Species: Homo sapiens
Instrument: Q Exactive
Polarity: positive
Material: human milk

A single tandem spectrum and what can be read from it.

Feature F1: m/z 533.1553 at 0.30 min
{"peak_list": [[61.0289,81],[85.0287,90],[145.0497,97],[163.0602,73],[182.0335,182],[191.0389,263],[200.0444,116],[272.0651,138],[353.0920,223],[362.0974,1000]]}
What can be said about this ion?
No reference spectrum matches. Tentative formulas, best first: C19H35O13P2+ 0.25. Neutral losses: C6H12O6 to 353.0920. Small ions: 163.0602 C6H11O5+, 145.0497 C6H9O4+, 85.0287 C4H5O2+, 61.0289 C2H5O2+.
